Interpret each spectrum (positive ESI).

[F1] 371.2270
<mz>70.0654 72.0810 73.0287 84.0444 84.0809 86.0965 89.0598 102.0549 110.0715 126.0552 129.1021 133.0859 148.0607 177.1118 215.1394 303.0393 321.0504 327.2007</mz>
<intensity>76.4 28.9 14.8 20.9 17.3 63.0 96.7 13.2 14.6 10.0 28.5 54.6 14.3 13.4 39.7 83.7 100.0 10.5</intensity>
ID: Fragments with one fitting formula: 89.0598 C4H9O2+, 86.0965 C5H12N+, 70.0654 C4H8N+. Often a marker: 89.0598 (polyethylene glycol unit), 86.0965 (leucine or isoleucine immonium), 70.0654 (proline immonium); isomers are possible. Observed at 97 s.

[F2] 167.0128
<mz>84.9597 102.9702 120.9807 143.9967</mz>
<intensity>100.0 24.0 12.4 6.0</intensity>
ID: Likely inorganic or metal-containing ion. Observed at 98 s.

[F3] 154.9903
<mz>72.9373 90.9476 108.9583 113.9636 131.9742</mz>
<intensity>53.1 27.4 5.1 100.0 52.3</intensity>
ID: Likely inorganic or metal-containing ion. Observed at 100 s.

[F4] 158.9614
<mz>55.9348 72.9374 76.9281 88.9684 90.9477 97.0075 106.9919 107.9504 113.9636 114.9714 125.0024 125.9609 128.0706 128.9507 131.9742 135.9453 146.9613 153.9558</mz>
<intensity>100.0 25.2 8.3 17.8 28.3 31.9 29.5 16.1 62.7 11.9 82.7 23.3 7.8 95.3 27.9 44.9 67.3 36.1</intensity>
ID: Likely inorganic or metal-containing ion. Observed at 101 s.

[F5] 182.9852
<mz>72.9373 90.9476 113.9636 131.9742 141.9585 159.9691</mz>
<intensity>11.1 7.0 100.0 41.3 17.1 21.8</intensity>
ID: Likely inorganic or metal-containing ion. Observed at 101 s.

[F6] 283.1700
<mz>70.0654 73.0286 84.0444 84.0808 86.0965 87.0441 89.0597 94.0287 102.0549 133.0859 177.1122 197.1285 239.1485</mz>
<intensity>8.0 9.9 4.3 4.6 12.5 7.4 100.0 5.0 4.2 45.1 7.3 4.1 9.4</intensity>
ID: Fragments with one fitting formula: 133.0859 C6H13O3+, 89.0597 C4H9O2+, 86.0965 C5H12N+. Often a marker: 133.0859 (polyethylene glycol unit), 89.0597 (polyethylene glycol unit); isomers are possible. Observed at 106 s.

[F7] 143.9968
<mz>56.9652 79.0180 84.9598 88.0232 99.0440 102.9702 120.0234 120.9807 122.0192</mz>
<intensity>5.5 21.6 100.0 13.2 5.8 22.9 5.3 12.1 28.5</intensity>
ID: Likely inorganic or metal-containing ion. This scan alone may not settle the call. Observed at 106 s.

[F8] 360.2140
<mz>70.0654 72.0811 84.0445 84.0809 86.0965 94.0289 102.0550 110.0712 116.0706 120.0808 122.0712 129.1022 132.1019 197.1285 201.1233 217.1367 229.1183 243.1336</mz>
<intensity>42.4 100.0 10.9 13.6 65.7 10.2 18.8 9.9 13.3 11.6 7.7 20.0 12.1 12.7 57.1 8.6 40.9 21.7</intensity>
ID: Likely formula C16H29N3O6 ([M+H]+, ion C16H30N3O6+). This scan alone may not settle the call. Observed at 107 s.

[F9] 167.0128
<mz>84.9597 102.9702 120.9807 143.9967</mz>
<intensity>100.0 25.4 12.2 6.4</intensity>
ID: Likely inorganic or metal-containing ion. Observed at 109 s.

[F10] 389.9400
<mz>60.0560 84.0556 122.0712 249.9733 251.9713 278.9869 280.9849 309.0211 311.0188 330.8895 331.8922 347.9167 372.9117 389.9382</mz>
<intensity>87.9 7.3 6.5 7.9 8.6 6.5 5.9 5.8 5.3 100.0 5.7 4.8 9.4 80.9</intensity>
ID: Ranked ion formulas (unconfirmed): C13H11BrCl2N3O2+ (score 0.29, explains 62%). Fragments with one fitting formula: 122.0712 C6H8N3+, 84.0556 C3H6N3+. Observed at 112 s.

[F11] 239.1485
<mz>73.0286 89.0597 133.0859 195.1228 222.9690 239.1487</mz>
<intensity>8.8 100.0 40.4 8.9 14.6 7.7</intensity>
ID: Fragment formulas: 133.0859 C6H13O3+, 89.0597 C4H9O2+. Likely pentaethylene glycol, OCCOCCOCCOCCOCCO (C10H22O6, [M+H]+). Likely class: Organooxygen compounds. Observed at 117 s.
Structure candidates for C10H22O6 [M+H]+, most likely first: pentaethylene glycol, OCCOCCOCCOCCOCCO, p=0.78; other, p=0.22

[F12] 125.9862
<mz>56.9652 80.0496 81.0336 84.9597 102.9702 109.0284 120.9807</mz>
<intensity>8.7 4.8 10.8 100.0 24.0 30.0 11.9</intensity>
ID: Likely calcium adduct ion: CaC3H4NO2+. Observed at 119 s.

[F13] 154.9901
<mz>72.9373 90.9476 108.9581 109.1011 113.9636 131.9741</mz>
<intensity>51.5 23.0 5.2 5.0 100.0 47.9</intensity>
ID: Likely inorganic or metal-containing ion. Observed at 119 s.

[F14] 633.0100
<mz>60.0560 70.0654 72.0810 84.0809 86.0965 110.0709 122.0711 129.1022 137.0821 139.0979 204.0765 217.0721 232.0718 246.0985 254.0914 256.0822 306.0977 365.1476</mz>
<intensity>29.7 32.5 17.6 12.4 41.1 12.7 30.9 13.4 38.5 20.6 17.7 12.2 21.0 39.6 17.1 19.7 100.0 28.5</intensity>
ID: Fragments with one fitting formula: 137.0821 C6H9N4+, 86.0965 C5H12N+, 70.0654 C4H8N+. Often a marker: 86.0965 (leucine or isoleucine immonium), 70.0654 (proline immonium); isomers are possible. Observed at 126 s.

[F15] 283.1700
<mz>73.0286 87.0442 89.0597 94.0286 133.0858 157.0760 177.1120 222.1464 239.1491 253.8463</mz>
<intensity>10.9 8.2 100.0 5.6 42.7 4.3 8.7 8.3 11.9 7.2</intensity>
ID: Fragments with one fitting formula: 133.0858 C6H13O3+, 89.0597 C4H9O2+, 73.0286 C3H5O2+. Often a marker: 133.0858 (polyethylene glycol unit), 89.0597 (polyethylene glycol unit); isomers are possible. Observed at 127 s.

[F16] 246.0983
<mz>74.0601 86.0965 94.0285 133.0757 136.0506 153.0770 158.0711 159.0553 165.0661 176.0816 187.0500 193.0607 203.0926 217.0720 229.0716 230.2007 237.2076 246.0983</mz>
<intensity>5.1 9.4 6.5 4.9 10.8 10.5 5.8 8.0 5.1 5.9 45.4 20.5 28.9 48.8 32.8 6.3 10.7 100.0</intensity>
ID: Peaks explained: 229.0716 C11H9N4O2+, 217.0720 C10H9N4O2+, 203.0926 C10H11N4O+, 187.0500 C10H7N2O2+, 153.0770 C6H9N4O+, 136.0506 C6H6N3O+. Tentatively N=C1NC(=O)C(=C2CCNC(=O)c3[nH]ccc32)N1 or a related isomer (C11H11N5O2, [M+H]+). Observed at 131 s.
Structure candidates for C11H11N5O2 [M+H]+, most likely first: N=C1NC(=O)C(=C2CCNC(=O)c3[nH]ccc32)N1, p=0.34; NC1=NC(=C2CNC(=O)c3[nH]ccc3C2)C(=O)N1, p=0.06; other, p=0.60

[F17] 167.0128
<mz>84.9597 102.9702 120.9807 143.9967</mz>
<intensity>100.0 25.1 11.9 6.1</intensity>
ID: Likely inorganic or metal-containing ion. Observed at 131 s.

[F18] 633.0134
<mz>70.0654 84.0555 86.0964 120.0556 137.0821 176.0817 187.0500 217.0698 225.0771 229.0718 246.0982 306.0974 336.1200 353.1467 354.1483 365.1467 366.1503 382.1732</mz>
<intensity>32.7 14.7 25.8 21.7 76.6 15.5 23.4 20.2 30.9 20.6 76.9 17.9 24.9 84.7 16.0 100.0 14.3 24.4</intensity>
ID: Fragments with one fitting formula: 137.0821 C6H9N4+, 86.0964 C5H12N+, 70.0654 C4H8N+. Often a marker: 86.0964 (leucine or isoleucine immonium), 70.0654 (proline immonium); isomers are possible. Observed at 137 s.

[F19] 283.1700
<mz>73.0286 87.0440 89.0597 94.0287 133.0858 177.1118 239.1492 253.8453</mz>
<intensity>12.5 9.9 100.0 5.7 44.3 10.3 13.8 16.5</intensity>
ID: Fragments with one fitting formula: 133.0858 C6H13O3+, 89.0597 C4H9O2+, 73.0286 C3H5O2+. Often a marker: 133.0858 (polyethylene glycol unit), 89.0597 (polyethylene glycol unit); isomers are possible. Observed at 138 s.

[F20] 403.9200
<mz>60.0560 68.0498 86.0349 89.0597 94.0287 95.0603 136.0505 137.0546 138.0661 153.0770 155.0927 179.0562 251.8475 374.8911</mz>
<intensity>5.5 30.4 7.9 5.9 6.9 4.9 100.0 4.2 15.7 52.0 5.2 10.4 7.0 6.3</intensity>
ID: Fragments with one fitting formula: 153.0770 C6H9N4O+, 138.0661 C6H8N3O+, 68.0498 C4H6N+. Observed at 140 s.

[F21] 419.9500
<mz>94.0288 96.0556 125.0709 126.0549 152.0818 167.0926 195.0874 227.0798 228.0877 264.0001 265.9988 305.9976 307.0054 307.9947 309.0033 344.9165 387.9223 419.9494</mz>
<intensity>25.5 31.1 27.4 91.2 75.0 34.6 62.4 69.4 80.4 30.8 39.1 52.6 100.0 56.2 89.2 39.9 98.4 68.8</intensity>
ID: Fragments with one fitting formula: 167.0926 C7H11N4O+, 152.0818 C7H10N3O+, 126.0549 C6H8NO2+. Observed at 142 s.

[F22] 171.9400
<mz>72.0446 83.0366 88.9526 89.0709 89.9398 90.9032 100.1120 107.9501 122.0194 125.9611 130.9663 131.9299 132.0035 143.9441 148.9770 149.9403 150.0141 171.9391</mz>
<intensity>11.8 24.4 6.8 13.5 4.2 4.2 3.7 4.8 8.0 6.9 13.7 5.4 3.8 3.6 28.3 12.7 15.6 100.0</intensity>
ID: No annotation. Observed at 144 s.

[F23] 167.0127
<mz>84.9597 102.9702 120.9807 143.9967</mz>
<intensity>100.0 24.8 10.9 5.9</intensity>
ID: Likely inorganic or metal-containing ion. Observed at 155 s.

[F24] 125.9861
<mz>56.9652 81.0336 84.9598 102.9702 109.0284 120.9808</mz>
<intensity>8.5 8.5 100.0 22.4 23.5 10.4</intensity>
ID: Likely calcium adduct ion: CaC3H4NO2+. Observed at 157 s.

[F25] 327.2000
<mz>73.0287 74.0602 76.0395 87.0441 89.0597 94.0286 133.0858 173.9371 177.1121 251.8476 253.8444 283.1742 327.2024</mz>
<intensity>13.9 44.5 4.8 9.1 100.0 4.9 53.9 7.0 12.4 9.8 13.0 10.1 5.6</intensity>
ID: Fragment formulas: 133.0858 C6H13O3+, 89.0597 C4H9O2+, 73.0287 C3H5O2+. Likely heptaethylene glycol, OCCOCCOCCOCCOCCOCCOCCO (C14H30O8, [M+H]+). Likely class: Organooxygen compounds. Observed at 161 s.
Structure candidates for C14H30O8 [M+H]+, most likely first: heptaethylene glycol, OCCOCCOCCOCCOCCOCCOCCO, p=0.71; other, p=0.29

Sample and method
Source given for the study: environmental samples
MS platform: Q Exactive
Preparation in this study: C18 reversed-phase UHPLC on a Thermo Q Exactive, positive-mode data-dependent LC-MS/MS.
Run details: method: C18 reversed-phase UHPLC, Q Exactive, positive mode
Data set: EMP 500 Metabolomics
